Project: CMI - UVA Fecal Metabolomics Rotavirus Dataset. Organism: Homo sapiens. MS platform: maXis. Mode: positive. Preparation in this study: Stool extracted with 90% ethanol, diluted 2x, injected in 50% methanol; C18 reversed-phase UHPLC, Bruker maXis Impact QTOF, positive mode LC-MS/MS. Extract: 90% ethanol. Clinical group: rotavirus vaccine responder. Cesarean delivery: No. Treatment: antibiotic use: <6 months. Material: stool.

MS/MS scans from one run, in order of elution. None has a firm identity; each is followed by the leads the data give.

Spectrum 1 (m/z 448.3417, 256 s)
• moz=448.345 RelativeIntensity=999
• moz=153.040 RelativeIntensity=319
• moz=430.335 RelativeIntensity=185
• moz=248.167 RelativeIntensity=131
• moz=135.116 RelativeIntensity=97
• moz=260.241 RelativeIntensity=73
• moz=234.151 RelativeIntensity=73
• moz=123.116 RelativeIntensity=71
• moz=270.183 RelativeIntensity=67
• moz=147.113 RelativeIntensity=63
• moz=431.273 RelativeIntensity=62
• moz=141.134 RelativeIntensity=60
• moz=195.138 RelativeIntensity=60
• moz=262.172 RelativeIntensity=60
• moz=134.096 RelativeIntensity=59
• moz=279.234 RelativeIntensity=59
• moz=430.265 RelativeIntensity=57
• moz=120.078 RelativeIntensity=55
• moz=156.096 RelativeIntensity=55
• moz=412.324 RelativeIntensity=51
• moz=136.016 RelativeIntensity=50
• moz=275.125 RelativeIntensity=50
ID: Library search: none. Formula: undetermined. By mass alone: 147.113 C6H15N2O2+.

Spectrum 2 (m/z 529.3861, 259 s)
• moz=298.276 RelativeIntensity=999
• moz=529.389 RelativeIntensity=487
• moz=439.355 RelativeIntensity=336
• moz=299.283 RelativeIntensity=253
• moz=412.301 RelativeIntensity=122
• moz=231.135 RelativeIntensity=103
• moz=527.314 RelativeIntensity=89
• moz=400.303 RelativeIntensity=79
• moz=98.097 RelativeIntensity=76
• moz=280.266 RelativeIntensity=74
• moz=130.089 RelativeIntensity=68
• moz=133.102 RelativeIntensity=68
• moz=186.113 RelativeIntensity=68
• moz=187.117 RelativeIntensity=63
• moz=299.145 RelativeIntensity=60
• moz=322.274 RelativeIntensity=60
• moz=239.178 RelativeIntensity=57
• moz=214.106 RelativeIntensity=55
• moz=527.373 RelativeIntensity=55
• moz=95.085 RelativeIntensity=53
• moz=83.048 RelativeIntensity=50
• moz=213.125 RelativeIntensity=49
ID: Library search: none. Formula candidates: C28H53N2O7+ (score 0.27, explains 73%). By mass alone: 133.102 C10H13+, 98.097 C6H12N+, 95.085 C7H11+.

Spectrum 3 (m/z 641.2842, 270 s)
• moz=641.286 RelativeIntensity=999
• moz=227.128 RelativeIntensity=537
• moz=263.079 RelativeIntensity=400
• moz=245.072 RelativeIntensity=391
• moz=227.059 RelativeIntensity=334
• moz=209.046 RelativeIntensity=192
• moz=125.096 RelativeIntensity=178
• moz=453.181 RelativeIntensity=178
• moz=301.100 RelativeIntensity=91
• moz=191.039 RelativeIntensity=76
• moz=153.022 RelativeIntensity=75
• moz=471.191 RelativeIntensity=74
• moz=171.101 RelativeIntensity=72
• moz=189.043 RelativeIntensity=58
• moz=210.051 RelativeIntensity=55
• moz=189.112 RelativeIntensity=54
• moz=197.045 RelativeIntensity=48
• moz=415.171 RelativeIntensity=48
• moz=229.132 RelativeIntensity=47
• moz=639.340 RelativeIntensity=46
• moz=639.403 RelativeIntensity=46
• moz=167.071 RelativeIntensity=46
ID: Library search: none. Formula: undetermined.

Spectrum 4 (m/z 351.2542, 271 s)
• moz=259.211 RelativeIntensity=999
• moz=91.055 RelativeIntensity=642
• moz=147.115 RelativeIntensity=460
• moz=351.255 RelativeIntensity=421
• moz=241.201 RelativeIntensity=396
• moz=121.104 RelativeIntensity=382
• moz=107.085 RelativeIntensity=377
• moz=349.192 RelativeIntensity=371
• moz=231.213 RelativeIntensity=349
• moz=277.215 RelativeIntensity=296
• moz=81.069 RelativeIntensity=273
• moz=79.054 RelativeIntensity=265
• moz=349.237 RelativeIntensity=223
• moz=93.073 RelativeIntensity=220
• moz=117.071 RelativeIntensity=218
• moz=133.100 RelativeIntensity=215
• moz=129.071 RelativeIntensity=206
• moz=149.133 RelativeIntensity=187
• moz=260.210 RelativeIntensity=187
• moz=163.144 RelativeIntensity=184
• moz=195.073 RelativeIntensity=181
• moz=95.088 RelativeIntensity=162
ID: Likely formula C21H34O4 ([M+H]+, ion C21H35O4+). Much of the strong signal is not assigned to this ion.

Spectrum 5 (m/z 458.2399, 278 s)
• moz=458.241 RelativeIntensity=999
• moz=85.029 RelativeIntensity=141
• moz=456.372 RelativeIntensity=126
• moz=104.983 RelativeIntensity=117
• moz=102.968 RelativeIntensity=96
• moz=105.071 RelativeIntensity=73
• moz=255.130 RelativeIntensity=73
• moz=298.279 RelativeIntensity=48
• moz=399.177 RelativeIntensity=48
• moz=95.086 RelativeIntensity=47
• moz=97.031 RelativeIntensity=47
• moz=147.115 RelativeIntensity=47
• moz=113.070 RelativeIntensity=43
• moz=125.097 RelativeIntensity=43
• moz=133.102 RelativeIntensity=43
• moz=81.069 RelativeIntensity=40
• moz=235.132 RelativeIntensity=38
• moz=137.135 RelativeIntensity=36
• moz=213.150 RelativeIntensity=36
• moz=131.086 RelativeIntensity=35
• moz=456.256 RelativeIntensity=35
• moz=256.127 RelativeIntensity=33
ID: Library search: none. Formula: undetermined. By mass alone: 133.102 C10H13+, 131.086 C10H11+, 125.097 C8H13O+, 105.071 C8H9+, 95.086 C7H11+, 85.029 C4H5O2+.

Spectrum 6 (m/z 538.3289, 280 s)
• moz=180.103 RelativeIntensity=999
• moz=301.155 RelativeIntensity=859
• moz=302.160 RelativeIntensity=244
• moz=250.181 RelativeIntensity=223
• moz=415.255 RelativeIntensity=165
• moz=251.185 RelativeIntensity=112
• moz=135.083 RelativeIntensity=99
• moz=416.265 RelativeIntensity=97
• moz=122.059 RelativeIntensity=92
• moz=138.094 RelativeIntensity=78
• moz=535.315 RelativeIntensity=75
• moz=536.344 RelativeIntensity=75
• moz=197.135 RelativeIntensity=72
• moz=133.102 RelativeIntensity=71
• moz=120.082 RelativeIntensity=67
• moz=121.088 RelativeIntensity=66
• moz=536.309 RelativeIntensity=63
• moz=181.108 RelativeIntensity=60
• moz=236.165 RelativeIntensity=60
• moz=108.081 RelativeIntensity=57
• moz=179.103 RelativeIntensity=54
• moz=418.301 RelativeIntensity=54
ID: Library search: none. Formula: undetermined. By mass alone: 133.102 C10H13+, 120.082 C8H10N+, 108.081 C7H10N+.

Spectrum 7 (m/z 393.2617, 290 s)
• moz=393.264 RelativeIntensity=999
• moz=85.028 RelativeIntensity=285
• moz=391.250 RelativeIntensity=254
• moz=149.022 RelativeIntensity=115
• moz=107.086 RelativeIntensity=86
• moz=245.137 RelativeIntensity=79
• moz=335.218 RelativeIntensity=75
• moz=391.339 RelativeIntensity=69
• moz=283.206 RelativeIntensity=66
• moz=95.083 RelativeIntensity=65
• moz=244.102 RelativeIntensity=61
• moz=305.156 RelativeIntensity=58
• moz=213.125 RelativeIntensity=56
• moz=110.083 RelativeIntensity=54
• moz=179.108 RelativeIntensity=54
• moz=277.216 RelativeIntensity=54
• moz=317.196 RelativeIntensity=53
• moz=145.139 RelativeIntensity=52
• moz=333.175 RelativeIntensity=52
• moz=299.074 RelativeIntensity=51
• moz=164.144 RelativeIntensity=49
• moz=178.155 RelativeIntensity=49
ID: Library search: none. Formula: undetermined. By mass alone: 164.144 C11H18N+, 107.086 C8H11+.

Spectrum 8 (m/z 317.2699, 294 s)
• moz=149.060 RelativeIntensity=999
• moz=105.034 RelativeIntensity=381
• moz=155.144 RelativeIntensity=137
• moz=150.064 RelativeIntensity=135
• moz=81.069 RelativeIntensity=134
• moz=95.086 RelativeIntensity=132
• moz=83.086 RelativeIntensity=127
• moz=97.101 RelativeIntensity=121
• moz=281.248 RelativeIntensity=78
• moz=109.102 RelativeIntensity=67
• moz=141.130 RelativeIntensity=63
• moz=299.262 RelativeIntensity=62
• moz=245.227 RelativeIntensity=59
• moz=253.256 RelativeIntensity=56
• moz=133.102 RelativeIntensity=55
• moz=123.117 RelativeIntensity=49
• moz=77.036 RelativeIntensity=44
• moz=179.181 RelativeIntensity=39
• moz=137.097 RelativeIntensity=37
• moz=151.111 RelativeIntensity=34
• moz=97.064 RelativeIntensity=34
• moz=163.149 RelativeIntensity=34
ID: Likely formula C18H36O4 ([M+H]+, ion C18H37O4+).

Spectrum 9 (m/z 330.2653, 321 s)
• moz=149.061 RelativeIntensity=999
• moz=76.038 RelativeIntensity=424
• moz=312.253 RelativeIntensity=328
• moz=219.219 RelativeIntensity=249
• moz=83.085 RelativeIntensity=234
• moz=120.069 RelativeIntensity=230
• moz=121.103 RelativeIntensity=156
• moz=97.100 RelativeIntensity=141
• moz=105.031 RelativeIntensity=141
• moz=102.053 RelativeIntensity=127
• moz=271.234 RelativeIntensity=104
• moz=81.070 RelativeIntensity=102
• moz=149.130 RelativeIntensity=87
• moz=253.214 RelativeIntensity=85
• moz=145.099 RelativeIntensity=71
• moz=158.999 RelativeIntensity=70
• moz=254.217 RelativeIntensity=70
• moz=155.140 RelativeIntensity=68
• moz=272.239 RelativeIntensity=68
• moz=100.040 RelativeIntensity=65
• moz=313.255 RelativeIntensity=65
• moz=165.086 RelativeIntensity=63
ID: The ion is C18H36NO4+.

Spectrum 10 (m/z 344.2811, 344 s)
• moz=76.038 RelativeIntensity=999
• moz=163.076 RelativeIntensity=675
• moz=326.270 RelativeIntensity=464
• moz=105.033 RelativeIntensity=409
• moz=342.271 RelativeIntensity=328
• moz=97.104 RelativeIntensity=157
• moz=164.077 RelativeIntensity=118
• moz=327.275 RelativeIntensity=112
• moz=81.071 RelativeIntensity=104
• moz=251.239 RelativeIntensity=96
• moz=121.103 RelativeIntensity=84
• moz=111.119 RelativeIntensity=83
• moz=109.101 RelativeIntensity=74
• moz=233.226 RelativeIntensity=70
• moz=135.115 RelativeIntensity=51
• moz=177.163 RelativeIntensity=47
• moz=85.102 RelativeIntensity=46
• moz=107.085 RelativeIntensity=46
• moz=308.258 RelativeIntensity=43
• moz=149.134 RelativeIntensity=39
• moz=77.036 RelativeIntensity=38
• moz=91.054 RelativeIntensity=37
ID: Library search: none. Formula: undetermined. Neutral losses: H2O to 326.270. By mass alone: 81.071 C6H9+.

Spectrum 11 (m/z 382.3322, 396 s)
• moz=100.076 RelativeIntensity=999 assignment=C5H10NO+
• moz=118.088 RelativeIntensity=256
• moz=382.337 RelativeIntensity=119 assignment=precursor
• moz=121.101 RelativeIntensity=67 assignment=C9H13+
• moz=263.241 RelativeIntensity=64
• moz=101.083 RelativeIntensity=44
• moz=161.135 RelativeIntensity=44
• moz=289.219 RelativeIntensity=40
• moz=161.012 RelativeIntensity=39
• moz=356.191 RelativeIntensity=36
• moz=81.072 RelativeIntensity=34
• moz=252.885 RelativeIntensity=34
• moz=362.899 RelativeIntensity=33
• moz=364.279 RelativeIntensity=32
• moz=89.057 RelativeIntensity=31
• moz=112.084 RelativeIntensity=31
• moz=215.883 RelativeIntensity=30
• moz=220.073 RelativeIntensity=29
• moz=238.040 RelativeIntensity=29
• moz=141.129 RelativeIntensity=28
• moz=266.260 RelativeIntensity=27
• moz=102.091 RelativeIntensity=27
ID: Likely formula C23H43NO3 ([M+H]+, ion C23H44NO3+). Estimated probability 0.83.

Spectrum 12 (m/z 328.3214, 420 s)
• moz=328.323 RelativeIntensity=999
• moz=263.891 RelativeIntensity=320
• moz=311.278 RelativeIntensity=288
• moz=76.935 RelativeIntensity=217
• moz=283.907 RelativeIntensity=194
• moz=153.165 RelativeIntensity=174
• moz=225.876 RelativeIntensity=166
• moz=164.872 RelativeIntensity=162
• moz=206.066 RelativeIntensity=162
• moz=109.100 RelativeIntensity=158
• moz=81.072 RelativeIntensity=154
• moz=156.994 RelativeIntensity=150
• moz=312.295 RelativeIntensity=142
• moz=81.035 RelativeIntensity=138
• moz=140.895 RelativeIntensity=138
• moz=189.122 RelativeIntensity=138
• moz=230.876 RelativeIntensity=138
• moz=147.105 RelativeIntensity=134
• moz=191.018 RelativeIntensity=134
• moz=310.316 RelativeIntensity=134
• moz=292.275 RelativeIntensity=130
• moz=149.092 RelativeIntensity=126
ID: Ion formula probably C20H42NO2+. Much of the strong signal is not assigned to this ion.

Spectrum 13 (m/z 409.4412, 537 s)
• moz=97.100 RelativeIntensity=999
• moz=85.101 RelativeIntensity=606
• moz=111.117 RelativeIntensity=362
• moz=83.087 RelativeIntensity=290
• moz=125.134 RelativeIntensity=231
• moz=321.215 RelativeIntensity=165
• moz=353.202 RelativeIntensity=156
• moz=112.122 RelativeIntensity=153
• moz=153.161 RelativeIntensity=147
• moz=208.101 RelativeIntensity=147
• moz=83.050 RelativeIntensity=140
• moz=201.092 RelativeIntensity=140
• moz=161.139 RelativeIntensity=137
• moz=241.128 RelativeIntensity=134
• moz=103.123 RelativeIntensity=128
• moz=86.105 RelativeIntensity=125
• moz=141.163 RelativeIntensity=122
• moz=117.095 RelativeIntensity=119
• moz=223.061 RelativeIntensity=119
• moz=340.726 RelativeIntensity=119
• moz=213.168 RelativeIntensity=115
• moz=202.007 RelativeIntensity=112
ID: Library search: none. Formula: undetermined. By mass alone: 111.117 C8H15+, 103.123 C5H15N2+, 85.101 C6H13+, 83.050 C5H7O+.
